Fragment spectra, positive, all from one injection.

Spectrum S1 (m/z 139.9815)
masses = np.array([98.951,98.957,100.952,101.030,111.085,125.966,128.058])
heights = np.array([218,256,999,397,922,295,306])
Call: Reads as inorganic or metal-containing ion. This scan alone may not settle the call. tR 653 s. CE 15.

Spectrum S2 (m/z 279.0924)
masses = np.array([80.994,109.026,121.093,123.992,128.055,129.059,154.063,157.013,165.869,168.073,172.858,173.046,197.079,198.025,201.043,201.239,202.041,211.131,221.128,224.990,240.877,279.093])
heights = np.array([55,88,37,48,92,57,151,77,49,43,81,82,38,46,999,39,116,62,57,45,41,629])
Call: Ion formula probably C18H16OP+. Much of the strong signal is not assigned to this ion. tR 652 s. CE 15.

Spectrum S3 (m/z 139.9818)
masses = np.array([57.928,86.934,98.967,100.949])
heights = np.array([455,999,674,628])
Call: Reads as inorganic or metal-containing ion. This scan alone may not settle the call. tR 655 s. CE 15.

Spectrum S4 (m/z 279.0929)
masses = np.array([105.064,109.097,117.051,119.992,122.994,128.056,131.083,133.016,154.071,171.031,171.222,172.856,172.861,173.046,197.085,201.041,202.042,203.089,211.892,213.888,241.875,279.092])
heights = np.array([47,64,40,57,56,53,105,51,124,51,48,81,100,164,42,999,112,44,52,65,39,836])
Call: Composition C18H16OP+; not identified further. Much of the strong signal is not assigned to this ion. tR 651 s. CE 15.

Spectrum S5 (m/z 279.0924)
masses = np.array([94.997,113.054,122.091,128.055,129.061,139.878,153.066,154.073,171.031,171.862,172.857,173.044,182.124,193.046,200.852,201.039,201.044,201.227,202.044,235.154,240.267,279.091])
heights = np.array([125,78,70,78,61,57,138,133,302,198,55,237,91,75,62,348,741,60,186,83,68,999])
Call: [M+H]+ of C18H15OP; best candidate, uncertain: Triphenylphosphine oxide, O=P(c1ccccc1)(c1ccccc1)c1ccccc1. tR 655 s. CE 15.

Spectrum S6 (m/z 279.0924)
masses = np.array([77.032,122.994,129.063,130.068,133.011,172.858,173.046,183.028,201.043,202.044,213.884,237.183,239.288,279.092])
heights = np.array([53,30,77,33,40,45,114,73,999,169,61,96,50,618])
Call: Composition C18H16OP+; not identified further. This scan alone may not settle the call. Much of the strong signal is not assigned to this ion. tR 656 s. CE 15.

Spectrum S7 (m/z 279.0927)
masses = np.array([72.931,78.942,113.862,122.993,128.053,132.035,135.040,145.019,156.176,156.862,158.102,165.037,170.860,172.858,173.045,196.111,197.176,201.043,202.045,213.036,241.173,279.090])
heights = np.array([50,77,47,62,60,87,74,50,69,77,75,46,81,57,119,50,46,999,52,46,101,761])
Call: Ion formula probably C18H16OP+. Much of the strong signal is not assigned to this ion. tR 656 s. CE 15.

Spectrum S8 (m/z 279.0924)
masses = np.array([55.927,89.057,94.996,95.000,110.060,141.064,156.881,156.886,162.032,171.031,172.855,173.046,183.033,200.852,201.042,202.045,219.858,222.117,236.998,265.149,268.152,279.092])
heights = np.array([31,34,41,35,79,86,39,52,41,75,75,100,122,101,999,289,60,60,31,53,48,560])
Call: [M+H]+ of C18H15OP; best candidate, uncertain: Triphenylphosphine oxide, O=P(c1ccccc1)(c1ccccc1)c1ccccc1. Much of the strong signal is not assigned to this ion. tR 653 s. CE 15.

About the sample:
Mass spectrometer: Waters SYNAPT G2-S
